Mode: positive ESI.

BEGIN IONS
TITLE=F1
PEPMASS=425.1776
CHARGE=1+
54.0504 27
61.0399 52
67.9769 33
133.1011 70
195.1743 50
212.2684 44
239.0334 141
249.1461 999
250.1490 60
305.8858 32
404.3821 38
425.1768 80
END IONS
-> Ion C19H30NaO9+, likely [M+Na]+ of C19H30O9; structure open. Another ion of the same compound would help confirm this. Estimated probability 0.86. RT 2.4 min.
Peak formulas, by exact mass: 425.1768: C19H30NaO9+ precursor; 249.1461: C13H22NaO3+; 195.1743: C13H23O+; 133.1011: C10H13+

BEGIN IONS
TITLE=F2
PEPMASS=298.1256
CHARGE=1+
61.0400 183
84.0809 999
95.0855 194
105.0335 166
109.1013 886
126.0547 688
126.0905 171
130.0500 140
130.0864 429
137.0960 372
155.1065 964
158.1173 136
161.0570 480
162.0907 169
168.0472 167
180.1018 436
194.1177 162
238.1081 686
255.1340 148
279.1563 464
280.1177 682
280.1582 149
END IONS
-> Tentative formulas, best first: C12H21NNaO6+ (75% of fragment height). If right, neutral C12H21NO6, [M+Na]+. Under C12H21NNaO6+: assigned ions: 238.1081 C12H16NO4+, 194.1177 C11H16NO2+, 180.1018 C10H14NO2+, 162.0907 C10H12NO+, 161.0570 C8H10NaO2+, 158.1173 C8H16NO2+, 155.1065 C9H15O2+, 137.0960 C9H13O+, 130.0864 C6H12NO2+, 130.0500 C5H8NO3+, 126.0905 C7H12NO+, 126.0547 C6H8NO2+, 109.1013 C8H13+, 105.0335 C7H5O+, 95.0855 C7H11+, 84.0809 C5H10N+. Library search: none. RT 2.4 min.

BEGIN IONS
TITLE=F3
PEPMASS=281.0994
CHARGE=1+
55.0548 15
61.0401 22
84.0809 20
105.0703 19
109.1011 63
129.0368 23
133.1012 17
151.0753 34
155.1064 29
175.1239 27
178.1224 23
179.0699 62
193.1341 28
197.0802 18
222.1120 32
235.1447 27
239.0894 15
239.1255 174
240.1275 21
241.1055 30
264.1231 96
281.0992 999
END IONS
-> Small ions: 155.1064 C9H15O2+, 109.1011 C8H13+, 105.0703 C8H9+, 84.0809 C5H10N+, 55.0548 C4H7+. Formula: undetermined. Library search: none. RT 2.4 min.

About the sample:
Organism: Rattus norvegicus
Instrument: Q Exactive
Preparation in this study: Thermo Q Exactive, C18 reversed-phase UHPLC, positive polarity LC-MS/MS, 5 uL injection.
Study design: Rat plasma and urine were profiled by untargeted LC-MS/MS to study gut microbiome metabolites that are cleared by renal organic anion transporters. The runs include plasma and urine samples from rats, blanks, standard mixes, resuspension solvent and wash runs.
Material: urine
Method: C18 RP-UHPLC, Q Exactive, positive mode
Keywords: Urine, Plasma, metabolomics
Accession: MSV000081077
